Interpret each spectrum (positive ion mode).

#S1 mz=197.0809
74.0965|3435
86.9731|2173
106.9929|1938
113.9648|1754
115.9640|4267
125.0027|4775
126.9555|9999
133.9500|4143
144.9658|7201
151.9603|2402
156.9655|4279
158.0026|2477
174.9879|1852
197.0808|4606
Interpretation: Likely calcium adduct ion: CaC5H16N3ONa+. (p = 0.65). Elutes at 3.4 min.

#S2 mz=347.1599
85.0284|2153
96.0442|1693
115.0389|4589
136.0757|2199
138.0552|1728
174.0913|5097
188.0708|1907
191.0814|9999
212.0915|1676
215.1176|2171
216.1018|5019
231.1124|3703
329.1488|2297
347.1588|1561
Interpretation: Best ion formula, uncertain: C18H23N2O5+. (p = 0.75). Elutes at 3.3 min.
Fragment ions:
85.0284 C4H5O2+
96.0442 C5H6NO+
115.0389 C5H7O3+
136.0757 C8H10NO+
138.0552 C7H8NO2+
174.0913 C11H12NO+
188.0708 C11H10NO2+
191.0814 C10H11N2O2+
212.0915 C10H14NO4+
215.1176 C13H15N2O+
216.1018 C13H14NO2+
231.1124 C13H15N2O2+
329.1488 C18H21N2O4+ (H2O lost)
347.1588 precursor

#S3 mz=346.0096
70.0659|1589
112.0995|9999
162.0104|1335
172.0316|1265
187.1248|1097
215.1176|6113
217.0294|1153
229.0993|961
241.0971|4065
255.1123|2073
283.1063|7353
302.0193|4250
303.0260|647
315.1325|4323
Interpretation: Precursor loses CO2 to 302.0193. Low-mass fragments fit 70.0659 C4H8N+. Formula: undetermined. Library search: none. Elutes at 3.4 min.

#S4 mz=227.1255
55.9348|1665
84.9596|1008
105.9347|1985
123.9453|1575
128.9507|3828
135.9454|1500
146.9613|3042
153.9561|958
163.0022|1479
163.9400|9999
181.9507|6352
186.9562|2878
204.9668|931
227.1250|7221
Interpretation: Reads as inorganic or metal-containing ion. (p = 0.80). Elutes at 3.5 min.

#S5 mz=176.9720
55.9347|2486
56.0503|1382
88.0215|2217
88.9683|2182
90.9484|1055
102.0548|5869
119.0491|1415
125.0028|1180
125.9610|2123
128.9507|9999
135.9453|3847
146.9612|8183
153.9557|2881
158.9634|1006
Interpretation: Reads as inorganic or metal-containing ion. (p = 0.80). Elutes at 3.3 min.

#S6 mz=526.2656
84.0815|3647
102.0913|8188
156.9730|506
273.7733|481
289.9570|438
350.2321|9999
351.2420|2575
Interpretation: Precursor loses C6H8O6 to 350.2321. Low-mass fragments fit 84.0815 C5H10N+. Formula candidates: C26H40NO10+ 0.16. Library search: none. Elutes at 3.3 min.

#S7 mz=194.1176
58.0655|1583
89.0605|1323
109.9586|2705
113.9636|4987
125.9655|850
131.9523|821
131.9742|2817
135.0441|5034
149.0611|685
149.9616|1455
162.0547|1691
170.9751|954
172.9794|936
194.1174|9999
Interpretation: Best ion formula, uncertain: C11H16NO2+. Elutes at 3.5 min.

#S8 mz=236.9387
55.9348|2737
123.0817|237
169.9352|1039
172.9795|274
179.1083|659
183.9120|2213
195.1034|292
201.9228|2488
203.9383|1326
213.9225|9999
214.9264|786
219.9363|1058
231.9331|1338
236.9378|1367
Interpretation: Reads as inorganic or metal-containing ion. (p = 0.80). Elutes at 3.4 min.

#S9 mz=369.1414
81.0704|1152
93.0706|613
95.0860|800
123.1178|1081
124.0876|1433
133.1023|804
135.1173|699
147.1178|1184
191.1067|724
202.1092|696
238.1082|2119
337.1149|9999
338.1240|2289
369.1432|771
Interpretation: C18H22N2NaO5+; most likely C18H22N2O5 as [M+Na]+. No structure assigned. Another ion of the same compound would help confirm this. (p = 0.75). Elutes at 3.5 min.
Fragment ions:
81.0704 C6H9+
93.0706 C7H9+
95.0860 C7H11+
135.1173 C10H15+
191.1067 C12H15O2+
238.1082 C12H16NO4+
337.1149 C17H18N2NaO4+ (CH4O lost)
338.1240 C17H19N2NaO4+•
369.1432 precursor

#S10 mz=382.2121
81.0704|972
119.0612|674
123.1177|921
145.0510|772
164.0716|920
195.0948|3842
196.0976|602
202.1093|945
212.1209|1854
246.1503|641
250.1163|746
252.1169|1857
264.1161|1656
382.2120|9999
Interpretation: Low-mass fragments fit 123.1177 C9H15+, 81.0704 C6H9+. Formula: undetermined. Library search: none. Elutes at 3.6 min.

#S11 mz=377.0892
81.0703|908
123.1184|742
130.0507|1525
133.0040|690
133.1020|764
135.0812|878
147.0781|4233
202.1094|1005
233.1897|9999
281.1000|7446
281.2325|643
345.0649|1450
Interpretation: C14H18N4NaO5S+; most likely C14H18N4O5S as [M+Na]+. No structure assigned. Another ion of the same compound would help confirm this. (p = 0.90). Elutes at 3.4 min.
Fragment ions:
81.0703 C6H9+
130.0507 C5H8NO3+
133.1020 C10H13+
135.0812 C9H11O+
147.0781 C8H12NaO+
202.1094 C12H14N2O+•
281.1000 C13H14N4NaO2+ (CH4O3S lost)

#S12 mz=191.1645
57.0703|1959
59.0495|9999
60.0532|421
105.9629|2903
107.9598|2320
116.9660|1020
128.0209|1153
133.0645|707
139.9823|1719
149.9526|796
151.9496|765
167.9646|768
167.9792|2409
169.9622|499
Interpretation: Best ion formula, uncertain: C10H23O3+. Likely class: Organooxygen compounds. (p = 0.64). Elutes at 3.4 min.
Ranked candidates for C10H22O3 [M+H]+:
1-(1-butoxypropan-2-yloxy)propan-2-ol, CCCCOCC(C)OCC(C)O 21%
not listed 79%
Fragment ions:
57.0703 C4H9+
59.0495 C3H7O+

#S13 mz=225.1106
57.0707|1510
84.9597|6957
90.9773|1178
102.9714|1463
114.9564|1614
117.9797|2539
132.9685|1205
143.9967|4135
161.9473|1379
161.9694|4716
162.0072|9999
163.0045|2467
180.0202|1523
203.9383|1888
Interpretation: Best ion formula, uncertain: C10H18NaO4+. Another ion of the same compound would help confirm this. Some main peaks are unassigned, so the spectrum may be mixed. Elutes at 3.4 min.

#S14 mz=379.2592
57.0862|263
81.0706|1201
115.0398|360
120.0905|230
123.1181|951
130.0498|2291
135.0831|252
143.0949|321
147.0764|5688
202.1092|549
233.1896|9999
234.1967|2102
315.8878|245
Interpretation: Formula candidates: C21H35N2O4+ 0.72. The first would be C21H34N2O4 as [M+H]+. If C21H35N2O4+: peaks explained: 233.1896 C16H25O+, 147.0764 C5H11N2O3+, 130.0498 C5H8NO3+, 81.0706 C6H9+. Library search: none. Elutes at 3.4 min.

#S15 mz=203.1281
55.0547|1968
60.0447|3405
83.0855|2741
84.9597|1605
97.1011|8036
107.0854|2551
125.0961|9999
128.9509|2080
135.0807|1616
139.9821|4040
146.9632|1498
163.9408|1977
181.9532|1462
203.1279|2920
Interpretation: Tentatively Sebacic acid, O=C(O)CCCCCCCCC(=O)O or a related isomer (C10H18O4, [M+H]+). (p = 0.65). Elutes at 3.4 min.
Ranked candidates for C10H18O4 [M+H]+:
COC(=O)CCCCCCCC(=O)O 30%
Sebacic acid, O=C(O)CCCCCCCCC(=O)O 13%
not listed 57%
Fragment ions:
55.0547 C4H7+
83.0855 C6H11+
97.1011 C7H13+
107.0854 C8H11+ (C2H8O4 lost)
125.0961 C8H13O+ (C2H6O3 lost)
135.0807 C9H11O+ (CH8O3 lost)
203.1279 precursor

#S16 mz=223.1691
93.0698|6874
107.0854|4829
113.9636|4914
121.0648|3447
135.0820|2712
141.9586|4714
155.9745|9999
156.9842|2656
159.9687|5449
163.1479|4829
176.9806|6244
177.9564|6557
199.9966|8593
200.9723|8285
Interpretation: The ion is C14H23O2+. Some main peaks are unassigned, so the spectrum may be mixed. Elutes at 3.4 min.

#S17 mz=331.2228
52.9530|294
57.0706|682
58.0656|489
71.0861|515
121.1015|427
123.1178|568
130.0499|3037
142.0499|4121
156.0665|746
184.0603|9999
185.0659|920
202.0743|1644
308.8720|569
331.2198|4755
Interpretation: Low-mass fragments fit 142.0499 C6H8NO3+, 130.0499 C5H8NO3+, 71.0861 C5H11+, 57.0706 C4H9+. Formula: undetermined. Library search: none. Elutes at 3.3 min.

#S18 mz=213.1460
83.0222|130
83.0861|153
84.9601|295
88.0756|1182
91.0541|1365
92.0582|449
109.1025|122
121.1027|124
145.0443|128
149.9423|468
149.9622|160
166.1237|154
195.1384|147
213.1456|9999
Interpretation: The ion is C10H22NaO3+. Another ion of the same compound would help confirm this. Elutes at 3.4 min.

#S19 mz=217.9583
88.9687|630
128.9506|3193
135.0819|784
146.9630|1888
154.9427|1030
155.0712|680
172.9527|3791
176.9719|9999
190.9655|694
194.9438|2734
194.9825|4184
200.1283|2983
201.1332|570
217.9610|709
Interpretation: Reads as inorganic or metal-containing ion. (p = 0.80). Elutes at 3.3 min.

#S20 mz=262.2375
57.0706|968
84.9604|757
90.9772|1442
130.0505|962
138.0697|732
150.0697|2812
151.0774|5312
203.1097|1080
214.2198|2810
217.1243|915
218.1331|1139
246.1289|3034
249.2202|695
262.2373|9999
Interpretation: Best ion formula, uncertain: C14H32NO3+. A better scan would help confirm this. Some main peaks are unassigned, so the spectrum may be mixed. Elutes at 3.6 min.

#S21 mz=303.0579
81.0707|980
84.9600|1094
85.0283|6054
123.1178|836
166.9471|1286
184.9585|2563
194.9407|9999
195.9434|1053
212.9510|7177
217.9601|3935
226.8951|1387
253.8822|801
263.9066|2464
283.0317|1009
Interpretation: Reads as inorganic or metal-containing ion. (p = 0.80). Elutes at 3.3 min.

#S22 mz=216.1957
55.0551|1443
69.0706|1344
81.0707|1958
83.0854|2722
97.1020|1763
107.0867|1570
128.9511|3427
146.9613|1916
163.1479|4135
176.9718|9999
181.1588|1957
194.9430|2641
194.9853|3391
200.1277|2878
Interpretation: The ion is C12H26NO2+. Some main peaks are unassigned, so the spectrum may be mixed. Elutes at 3.4 min.

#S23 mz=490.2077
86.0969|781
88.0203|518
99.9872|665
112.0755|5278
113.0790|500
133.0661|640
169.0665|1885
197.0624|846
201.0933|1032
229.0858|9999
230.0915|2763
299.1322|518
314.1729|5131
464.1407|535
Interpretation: C25H32NO9+; most likely C25H31NO9 as [M+H]+. No structure assigned. Likely class: Organooxygen compounds. (p = 0.87). Elutes at 3.5 min.
Ranked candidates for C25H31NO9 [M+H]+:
COc1cc(C=CC=CC=CC(=O)N2CCCCC2)ccc1OC1OC(C(=O)O)C(O)C(O)C1O (in silico) 15%
not listed 85%
Fragment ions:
86.0969 C5H12N+
112.0755 C6H10NO+
229.0858 C14H13O3+
299.1322 C11H23O9+
314.1729 C16H26O6+•

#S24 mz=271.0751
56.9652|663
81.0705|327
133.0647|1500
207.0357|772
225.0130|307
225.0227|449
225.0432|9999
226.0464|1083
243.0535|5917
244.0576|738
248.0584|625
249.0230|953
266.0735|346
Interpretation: Reads as siloxane background ion. (p = 0.95). Elutes at 3.5 min.

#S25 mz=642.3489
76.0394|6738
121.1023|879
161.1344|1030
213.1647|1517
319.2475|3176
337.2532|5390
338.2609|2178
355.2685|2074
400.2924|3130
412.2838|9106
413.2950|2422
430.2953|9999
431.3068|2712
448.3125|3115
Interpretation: Tentatively CC(CCC(=O)NCC(=O)O)C1CCC2C3C(O)CC4CC(OC5OC(C(=O)O)C(O)C(O)C5O)CCC4(C)C3CC(O)C12C or a related isomer (C32H51NO12, [M+H]+). Likely class: Steroids and steroid derivatives. (p = 0.52). Elutes at 3.5 min.
Fragment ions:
76.0394 C2H6NO2+
213.1647 C16H21+
319.2475 C17H35O5+
337.2532 C24H33O+
338.2609 C24H34O+•
412.2838 C26H38NO3+
430.2953 C26H40NO4+

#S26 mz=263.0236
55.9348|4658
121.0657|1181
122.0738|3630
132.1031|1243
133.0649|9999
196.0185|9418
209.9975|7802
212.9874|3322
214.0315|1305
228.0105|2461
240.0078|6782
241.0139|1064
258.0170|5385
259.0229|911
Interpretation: Low-mass fragments fit 121.0657 C8H9O+. Formula: undetermined. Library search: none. Elutes at 3.5 min.

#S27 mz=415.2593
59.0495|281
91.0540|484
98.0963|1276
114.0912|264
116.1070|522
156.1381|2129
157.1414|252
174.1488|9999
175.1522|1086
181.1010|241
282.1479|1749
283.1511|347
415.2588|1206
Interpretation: Low-mass fragments fit 98.0963 C6H12N+. Formula candidates: C24H35N2O4+ 0.42. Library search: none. Elutes at 3.6 min.

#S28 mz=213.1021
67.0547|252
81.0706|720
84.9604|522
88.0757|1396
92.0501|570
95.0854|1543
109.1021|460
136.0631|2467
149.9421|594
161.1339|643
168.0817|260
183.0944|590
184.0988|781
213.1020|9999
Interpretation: [M+H]+ of C13H12N2O; best candidate, uncertain: N-(4-anilinophenyl)formamide, O=CNc1ccc(Nc2ccccc2)cc1. Elutes at 3.5 min.

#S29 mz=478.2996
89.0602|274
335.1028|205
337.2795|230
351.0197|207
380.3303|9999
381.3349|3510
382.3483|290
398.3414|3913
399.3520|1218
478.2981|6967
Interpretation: Best ion formula, uncertain: C27H44NO4S+. Likely class: Steroids and steroid derivatives. (p = 0.63). Elutes at 3.5 min.
Fragment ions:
380.3303 C27H42N+ (H2O4S lost)
398.3414 C27H44NO+ (SO3 lost)
478.2981 precursor

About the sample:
Species: Homo sapiens
Instrument: Q Exactive
Study design: Untargeted metabolomics of human plasma and stool samples to study the effect of sleep and circadian disruption. Runs include plasma and stool samples plus solvent blanks, methanol QC and standard mix runs.
Preparation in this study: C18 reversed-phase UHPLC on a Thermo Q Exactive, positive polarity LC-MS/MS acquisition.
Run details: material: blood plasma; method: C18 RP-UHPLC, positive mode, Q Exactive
Title: ONR HumanStudy
Accession: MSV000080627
